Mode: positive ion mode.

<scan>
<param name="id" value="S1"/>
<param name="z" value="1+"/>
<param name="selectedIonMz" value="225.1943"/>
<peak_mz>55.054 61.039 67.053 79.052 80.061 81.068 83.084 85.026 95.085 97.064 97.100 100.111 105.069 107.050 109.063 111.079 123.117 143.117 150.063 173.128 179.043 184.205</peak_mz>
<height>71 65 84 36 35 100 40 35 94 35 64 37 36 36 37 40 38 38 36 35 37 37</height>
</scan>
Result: Best ion formula, uncertain: C13H25N2O+. tR 1611 s.
Annotated peaks: 55.054 C4H7+ | 67.053 C5H7+ | 81.068 C6H9+ | 83.084 C6H11+ | 95.085 C7H11+ | 97.064 C6H9O+ | 97.100 C7H13+ | 100.111 C6H14N+ | 105.069 C8H9+ | 109.063 C7H9O+ | 111.079 C7H11O+ | 143.117 C7H15N2O+
Possible structures for C13H24N2O [M+H]+ (probability): Dicyclohexylurea, O=C(NC1CCCCC1)NC1CCCCC1, p=0.32 | other, p=0.68

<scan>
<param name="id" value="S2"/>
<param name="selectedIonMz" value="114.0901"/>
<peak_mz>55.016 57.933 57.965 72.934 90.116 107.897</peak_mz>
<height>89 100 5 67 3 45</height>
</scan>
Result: Best ion formula, uncertain: C6H12NO+. Some main peaks are unassigned, so the spectrum may be mixed. tR 1609 s.

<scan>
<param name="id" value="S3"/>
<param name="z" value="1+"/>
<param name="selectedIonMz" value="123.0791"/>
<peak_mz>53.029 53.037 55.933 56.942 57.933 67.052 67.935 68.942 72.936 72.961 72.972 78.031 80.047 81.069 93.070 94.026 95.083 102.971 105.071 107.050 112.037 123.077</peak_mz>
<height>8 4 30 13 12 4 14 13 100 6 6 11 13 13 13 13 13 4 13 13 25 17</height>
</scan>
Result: Best ion formula, uncertain: C8H11O+. Some main peaks are unassigned, so the spectrum may be mixed. tR 1618 s.

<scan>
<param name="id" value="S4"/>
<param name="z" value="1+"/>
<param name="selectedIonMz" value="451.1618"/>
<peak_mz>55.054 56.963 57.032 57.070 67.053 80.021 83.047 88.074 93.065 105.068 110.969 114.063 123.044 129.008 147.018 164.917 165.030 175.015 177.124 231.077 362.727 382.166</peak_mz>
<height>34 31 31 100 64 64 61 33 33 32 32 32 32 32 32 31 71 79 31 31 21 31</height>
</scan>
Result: By mass alone: 123.044 C7H7O2+, 88.074 C4H10NO+, 67.053 C5H7+, 57.070 C4H9+, 57.032 C3H5O+, 55.054 C4H7+. Formula: undetermined. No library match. tR 1558 s.

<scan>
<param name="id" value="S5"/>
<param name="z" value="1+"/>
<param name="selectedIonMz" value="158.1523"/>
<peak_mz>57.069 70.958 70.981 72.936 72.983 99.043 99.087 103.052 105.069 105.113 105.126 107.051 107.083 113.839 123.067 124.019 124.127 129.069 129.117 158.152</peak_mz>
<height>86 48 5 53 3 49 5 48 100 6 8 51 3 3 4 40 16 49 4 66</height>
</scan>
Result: Best ion formula, uncertain: C9H20NO+. A better scan would help confirm this. Some main peaks are unassigned, so the spectrum may be mixed. tR 1596 s.

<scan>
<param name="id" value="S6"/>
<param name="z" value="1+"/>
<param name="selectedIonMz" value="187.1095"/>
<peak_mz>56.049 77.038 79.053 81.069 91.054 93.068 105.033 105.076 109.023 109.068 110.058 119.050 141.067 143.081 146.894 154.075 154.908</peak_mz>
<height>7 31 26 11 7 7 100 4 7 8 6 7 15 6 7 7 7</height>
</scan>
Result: Best ion formula, uncertain: C13H15O+. tR 1626 s.
Annotated peaks: 77.038 C6H5+ | 79.053 C6H7+ | 81.069 C6H9+ | 91.054 C7H7+ | 105.033 C7H5O+

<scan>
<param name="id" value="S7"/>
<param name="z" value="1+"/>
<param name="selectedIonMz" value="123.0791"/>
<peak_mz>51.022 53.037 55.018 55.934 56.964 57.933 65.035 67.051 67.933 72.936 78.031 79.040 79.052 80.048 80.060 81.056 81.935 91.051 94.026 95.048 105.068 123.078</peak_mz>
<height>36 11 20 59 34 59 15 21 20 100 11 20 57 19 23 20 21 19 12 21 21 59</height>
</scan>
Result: Ion C8H11O+, likely [M+H]+ of C8H10O; structure open. Some main peaks are unassigned, so the spectrum may be mixed. tR 1581 s.

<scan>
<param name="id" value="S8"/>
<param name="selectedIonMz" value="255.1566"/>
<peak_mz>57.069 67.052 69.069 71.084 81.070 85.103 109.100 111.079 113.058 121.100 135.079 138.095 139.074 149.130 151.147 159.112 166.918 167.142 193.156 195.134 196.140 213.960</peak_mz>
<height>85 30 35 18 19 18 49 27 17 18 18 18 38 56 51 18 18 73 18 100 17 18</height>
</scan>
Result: Best ion formula, uncertain: C14H23O4+. tR 1585 s.
Annotated peaks: 57.069 C4H9+ | 69.069 C5H9+ | 71.084 C5H11+ | 81.070 C6H9+ | 109.100 C8H13+ | 111.079 C7H11O+ | 113.058 C6H9O2+ | 121.100 C9H13+ | 135.079 C9H11O+ | 139.074 C8H11O2+ | 149.130 C11H17+ | 151.147 C11H19+ | 167.142 C11H19O+ | 193.156 C13H21O+

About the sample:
Sample origin: Brachypodium distachyon
Acquired on: 6520 Quadrupole Time-of-Flight LC/MS
Strain: Bd21 and SBW25
Material: plant growth solution
Project: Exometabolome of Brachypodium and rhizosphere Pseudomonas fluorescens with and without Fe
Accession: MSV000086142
